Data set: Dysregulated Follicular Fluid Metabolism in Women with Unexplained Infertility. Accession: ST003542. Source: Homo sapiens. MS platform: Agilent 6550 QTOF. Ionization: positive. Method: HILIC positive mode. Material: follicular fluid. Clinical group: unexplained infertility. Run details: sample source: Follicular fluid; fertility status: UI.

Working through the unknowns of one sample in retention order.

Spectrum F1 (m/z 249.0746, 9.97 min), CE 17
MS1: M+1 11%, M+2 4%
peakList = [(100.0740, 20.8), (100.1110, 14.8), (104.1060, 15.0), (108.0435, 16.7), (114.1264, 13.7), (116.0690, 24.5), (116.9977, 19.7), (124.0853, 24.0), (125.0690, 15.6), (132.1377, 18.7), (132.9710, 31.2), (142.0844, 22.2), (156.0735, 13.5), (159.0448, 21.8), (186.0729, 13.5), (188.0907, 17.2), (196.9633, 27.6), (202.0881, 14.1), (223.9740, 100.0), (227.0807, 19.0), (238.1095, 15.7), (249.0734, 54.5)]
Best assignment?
Small ions: 124.0853 C6H10N3+, 116.0690 C5H10NO2+, 104.1060 C5H14NO+, 100.1110 C6H14N+. Often a marker: 104.1060 (choline); isomers are possible. No formula scored well. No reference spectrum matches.

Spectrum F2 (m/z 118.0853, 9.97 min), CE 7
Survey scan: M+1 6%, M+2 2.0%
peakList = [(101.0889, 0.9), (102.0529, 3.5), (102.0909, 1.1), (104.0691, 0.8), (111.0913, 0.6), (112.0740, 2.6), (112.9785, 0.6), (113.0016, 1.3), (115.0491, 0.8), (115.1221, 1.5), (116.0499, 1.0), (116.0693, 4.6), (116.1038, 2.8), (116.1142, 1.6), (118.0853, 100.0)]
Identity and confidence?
The ion is C5H12NO2+.

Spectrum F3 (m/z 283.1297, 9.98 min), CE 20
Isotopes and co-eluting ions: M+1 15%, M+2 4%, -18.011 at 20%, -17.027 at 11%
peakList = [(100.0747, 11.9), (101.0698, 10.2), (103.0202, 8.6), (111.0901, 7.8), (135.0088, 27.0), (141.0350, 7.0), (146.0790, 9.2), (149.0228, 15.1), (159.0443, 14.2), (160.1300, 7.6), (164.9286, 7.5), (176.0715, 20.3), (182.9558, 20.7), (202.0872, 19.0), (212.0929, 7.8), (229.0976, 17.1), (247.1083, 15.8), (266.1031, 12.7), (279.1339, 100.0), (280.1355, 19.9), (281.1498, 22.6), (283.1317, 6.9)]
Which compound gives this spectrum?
Likely metal adduct ion. Estimated probability 0.54.

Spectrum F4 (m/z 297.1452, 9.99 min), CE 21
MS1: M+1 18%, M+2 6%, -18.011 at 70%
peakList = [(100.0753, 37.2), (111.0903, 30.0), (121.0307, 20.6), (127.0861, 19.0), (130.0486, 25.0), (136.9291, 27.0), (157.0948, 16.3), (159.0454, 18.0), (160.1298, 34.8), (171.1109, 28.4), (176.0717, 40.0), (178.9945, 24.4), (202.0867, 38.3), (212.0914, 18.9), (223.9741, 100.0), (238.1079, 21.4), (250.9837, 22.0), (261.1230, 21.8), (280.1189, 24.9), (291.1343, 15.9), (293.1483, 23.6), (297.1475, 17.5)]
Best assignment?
Losses from the precursor: NH3 to 280.1189, 2 H2O to 261.1230. Small ions: 130.0486 C5H8NO3+, 127.0861 C6H11N2O+, 111.0903 C6H11N2+, 100.0753 C5H10NO+. No formula scored well. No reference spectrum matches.

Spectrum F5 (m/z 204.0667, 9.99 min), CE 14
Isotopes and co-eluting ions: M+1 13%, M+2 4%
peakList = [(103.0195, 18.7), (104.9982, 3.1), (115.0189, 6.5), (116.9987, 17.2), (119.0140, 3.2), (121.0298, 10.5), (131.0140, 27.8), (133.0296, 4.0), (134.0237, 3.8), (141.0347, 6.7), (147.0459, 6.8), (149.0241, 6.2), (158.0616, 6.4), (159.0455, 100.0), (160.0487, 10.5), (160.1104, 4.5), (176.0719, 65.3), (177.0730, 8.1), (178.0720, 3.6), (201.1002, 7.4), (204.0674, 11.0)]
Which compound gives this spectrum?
Losses from the precursor: CO to 176.0719, CH3NO to 159.0455. Ranked ion formulas (unconfirmed): C8H14NO3S+ (46% of fragment height). If C8H14NO3S+: main product ions: 176.0719 C7H14NO2S+, 159.0455 C7H11O2S+, 116.9987 C4H5O2S+, 103.0195 C4H7OS+. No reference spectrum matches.

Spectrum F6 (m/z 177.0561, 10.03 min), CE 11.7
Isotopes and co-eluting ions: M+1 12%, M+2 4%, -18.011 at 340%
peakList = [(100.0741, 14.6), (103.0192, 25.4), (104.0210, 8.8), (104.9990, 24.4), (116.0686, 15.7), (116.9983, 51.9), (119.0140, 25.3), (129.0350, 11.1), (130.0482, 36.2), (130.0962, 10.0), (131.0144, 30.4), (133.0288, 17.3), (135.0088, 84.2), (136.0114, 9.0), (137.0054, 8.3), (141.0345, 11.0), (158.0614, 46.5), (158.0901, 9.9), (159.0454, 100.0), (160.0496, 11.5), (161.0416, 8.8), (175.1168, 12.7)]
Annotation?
Probably not a sample metabolite as such: iron adduct ion, FeC6H17O2+. Estimated probability 0.85.

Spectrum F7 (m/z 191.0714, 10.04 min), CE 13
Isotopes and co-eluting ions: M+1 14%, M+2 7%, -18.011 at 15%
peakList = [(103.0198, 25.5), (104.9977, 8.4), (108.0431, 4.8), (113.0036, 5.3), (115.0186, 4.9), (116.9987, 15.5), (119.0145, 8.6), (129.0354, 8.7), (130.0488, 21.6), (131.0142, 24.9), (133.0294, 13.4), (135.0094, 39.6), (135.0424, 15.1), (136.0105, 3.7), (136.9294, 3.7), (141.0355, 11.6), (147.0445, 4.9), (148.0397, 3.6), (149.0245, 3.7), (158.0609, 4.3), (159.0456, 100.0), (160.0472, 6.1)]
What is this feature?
Probably not a sample metabolite as such: iron adduct ion, FeC7H19O2+. Estimated probability 0.67.

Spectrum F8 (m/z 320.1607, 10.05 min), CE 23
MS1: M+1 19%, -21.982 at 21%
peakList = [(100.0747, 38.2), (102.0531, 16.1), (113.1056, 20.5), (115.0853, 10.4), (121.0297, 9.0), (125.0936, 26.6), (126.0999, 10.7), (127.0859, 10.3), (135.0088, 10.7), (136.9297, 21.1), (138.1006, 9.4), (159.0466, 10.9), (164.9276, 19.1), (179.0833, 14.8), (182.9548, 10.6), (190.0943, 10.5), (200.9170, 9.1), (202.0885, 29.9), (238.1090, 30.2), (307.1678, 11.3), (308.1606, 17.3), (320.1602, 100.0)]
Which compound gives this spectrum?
Small ions: 138.1006 C7H12N3+, 127.0859 C6H11N2O+, 115.0853 C5H11N2O+, 113.1056 C6H13N2+. No formula scored well. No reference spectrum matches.

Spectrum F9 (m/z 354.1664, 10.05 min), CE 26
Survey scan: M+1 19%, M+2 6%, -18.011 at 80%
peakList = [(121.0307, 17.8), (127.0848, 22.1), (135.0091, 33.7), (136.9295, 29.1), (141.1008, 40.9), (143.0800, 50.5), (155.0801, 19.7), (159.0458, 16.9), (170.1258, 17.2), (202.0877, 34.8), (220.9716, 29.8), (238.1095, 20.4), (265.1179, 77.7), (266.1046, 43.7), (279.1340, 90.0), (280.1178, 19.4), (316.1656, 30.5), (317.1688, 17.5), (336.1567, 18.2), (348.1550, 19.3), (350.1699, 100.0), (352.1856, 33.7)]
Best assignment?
Losses from the precursor: H2O to 336.1567, C2H5NO2 to 279.1340. Small ions: 143.0800 C6H11N2O2+. No formula scored well. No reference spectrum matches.

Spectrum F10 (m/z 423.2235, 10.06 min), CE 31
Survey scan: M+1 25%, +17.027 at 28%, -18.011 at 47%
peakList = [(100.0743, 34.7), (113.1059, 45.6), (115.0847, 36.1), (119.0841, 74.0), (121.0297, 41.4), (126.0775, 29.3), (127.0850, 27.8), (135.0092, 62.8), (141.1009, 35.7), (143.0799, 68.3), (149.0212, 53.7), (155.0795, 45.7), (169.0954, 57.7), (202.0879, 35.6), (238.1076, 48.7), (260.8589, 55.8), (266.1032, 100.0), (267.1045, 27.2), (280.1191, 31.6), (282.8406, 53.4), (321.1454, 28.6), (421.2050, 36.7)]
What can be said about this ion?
Small ions: 143.0799 C6H11N2O2+, 119.0841 C9H11+, 115.0847 C5H11N2O+, 113.1059 C6H13N2+. No formula scored well. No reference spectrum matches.

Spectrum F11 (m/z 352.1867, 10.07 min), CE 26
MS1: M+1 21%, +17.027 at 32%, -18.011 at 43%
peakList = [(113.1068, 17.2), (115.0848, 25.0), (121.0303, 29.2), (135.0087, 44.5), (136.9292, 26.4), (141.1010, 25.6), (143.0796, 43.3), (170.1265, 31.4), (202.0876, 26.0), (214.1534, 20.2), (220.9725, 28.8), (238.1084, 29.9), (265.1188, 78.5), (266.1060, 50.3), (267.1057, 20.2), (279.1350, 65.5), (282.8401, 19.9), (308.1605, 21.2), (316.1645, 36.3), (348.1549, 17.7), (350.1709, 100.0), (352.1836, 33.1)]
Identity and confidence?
Losses from the precursor: 2 H2O to 316.1645. Small ions: 143.0796 C6H11N2O2+, 115.0848 C5H11N2O+, 113.1068 C6H13N2+. Ranked ion formulas (unconfirmed): C14H30N3O5S+ (80% of fragment height). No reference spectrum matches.

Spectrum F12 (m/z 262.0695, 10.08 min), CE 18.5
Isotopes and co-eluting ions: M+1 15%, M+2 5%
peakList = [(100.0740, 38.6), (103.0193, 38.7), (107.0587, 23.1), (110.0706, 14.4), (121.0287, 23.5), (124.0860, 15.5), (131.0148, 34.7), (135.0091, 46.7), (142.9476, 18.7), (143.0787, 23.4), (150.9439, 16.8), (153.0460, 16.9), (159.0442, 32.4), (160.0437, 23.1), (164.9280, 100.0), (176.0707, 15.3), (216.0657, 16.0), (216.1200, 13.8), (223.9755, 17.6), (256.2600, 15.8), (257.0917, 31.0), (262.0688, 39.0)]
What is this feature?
Losses from the precursor: C3H2O3 to 176.0707. Small ions: 107.0587 C6H7N2+. No formula scored well. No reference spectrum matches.

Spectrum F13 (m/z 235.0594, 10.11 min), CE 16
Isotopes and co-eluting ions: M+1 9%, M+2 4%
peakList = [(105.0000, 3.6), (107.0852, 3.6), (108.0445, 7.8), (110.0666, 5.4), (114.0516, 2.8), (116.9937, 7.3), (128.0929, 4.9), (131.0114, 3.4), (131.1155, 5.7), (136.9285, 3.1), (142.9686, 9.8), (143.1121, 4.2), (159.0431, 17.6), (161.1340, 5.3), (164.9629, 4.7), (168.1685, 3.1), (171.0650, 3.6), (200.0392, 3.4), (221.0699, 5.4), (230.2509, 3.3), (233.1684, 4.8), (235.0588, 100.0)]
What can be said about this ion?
Small ions: 107.0852 C8H11+. No formula scored well. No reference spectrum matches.

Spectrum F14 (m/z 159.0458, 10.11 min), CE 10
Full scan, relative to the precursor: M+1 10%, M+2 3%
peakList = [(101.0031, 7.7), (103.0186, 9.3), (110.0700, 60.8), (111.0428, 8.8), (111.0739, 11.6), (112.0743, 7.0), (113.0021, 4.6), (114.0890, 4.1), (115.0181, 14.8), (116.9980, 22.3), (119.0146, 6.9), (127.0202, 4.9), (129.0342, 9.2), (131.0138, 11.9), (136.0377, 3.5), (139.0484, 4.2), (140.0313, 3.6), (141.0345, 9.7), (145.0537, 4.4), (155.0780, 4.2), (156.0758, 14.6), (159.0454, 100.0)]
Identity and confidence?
Losses from the precursor: H2O to 141.0345, C2H4 to 131.0138, CH2O to 129.0342, C3H6 to 116.9980. Small ions: 110.0700 C5H8N3+. Often a marker: 110.0700 (histidine immonium); isomers are possible. No formula scored well. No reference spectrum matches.

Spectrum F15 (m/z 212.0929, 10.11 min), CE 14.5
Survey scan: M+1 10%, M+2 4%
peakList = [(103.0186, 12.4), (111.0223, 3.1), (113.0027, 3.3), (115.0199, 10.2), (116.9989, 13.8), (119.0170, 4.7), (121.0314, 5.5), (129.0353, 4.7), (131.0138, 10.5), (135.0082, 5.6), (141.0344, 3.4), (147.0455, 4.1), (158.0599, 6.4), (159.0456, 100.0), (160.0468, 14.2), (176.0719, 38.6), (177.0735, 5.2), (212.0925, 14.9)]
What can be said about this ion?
Losses from the precursor: 2 H2O to 176.0719. Ranked ion formulas (unconfirmed): C7H18NO4S+ (52% of fragment height). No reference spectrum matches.

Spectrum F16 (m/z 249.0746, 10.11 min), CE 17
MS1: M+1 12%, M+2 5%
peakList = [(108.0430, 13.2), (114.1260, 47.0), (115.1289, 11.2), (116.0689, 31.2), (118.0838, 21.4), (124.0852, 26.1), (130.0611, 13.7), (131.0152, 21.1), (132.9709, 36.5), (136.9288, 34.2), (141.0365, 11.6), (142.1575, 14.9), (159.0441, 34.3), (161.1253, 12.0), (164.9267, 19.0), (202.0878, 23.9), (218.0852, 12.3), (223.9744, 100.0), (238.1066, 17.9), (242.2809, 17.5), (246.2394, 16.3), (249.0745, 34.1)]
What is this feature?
Small ions: 124.0852 C6H10N3+, 116.0689 C5H10NO2+. No formula scored well. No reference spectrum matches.

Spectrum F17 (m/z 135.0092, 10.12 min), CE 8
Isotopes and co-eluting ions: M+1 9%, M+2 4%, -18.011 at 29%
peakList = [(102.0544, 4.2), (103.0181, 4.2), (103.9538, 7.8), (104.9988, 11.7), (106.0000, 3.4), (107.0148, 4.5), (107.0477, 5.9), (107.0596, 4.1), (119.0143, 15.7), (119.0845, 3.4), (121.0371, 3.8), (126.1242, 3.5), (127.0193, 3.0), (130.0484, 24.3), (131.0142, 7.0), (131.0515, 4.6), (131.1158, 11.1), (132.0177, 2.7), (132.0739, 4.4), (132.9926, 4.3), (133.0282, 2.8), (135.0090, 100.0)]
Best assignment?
Losses from the precursor: CO to 107.0148, CH2O to 104.9988. No formula scored well. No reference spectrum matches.

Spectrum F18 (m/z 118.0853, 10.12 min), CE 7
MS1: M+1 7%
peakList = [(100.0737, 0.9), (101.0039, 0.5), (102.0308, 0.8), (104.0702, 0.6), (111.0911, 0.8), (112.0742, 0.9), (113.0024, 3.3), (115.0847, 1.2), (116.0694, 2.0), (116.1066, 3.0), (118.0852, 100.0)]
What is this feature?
Losses from the precursor: H2O to 100.0737. The ion is C5H12NO2+. A better scan would help confirm this.

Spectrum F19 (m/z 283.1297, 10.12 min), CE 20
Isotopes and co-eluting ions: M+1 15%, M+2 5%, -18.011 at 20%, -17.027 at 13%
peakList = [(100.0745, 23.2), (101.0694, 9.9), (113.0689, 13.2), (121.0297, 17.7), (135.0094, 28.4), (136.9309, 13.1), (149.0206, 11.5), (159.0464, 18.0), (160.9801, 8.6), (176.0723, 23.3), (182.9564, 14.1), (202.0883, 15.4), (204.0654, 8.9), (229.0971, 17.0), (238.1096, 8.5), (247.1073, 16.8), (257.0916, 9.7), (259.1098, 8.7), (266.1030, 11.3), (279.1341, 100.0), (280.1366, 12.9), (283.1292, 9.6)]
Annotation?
Likely metal adduct ion. Estimated probability 0.54.

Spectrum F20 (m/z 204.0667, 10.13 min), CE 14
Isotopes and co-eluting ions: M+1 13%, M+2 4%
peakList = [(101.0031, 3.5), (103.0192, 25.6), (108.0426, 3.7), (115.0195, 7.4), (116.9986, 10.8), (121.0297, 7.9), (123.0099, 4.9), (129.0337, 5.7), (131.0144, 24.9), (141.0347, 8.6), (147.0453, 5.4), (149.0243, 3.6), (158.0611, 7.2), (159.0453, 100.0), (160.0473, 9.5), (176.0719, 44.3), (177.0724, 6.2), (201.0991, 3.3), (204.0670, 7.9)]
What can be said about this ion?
Losses from the precursor: CO to 176.0719, CH3NO to 159.0453. Ranked ion formulas (unconfirmed): C8H14NO3S+ (53% of fragment height). If C8H14NO3S+: main product ions: 176.0719 C7H14NO2S+, 159.0453 C7H11O2S+, 147.0453 C6H11O2S+, 131.0144 C5H7O2S+, 116.9986 C4H5O2S+, 115.0195 C5H7OS+. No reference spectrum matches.

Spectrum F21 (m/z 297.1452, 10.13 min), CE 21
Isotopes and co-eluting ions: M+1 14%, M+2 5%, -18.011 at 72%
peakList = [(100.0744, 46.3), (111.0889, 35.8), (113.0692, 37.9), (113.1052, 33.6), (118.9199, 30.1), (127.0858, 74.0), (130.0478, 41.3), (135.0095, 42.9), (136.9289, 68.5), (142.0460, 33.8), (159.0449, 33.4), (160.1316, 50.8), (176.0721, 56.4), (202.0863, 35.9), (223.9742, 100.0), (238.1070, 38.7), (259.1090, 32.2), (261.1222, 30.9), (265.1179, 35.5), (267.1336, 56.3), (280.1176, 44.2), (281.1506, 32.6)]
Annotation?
Losses from the precursor: NH3 to 280.1176, CH2O to 267.1336, CH4O to 265.1179. Small ions: 127.0858 C6H11N2O+, 113.0692 C5H9N2O+. No formula scored well. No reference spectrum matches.

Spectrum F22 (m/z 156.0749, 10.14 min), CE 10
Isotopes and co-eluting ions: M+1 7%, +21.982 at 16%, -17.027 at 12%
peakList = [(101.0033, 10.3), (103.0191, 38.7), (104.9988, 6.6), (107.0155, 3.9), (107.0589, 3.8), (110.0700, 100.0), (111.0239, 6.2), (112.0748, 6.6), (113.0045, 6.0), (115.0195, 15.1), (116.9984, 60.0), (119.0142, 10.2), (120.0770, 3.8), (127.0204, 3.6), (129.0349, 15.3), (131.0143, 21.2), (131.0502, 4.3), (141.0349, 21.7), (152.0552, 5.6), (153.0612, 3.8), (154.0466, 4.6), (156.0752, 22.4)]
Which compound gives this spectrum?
Losses from the precursor: CH2O2 to 110.0700. Likely histidine, NC(Cc1c[nH]cn1)C(=O)O (C6H9N3O2, [M+H]+). Some main peaks are unassigned, so the spectrum may be mixed.
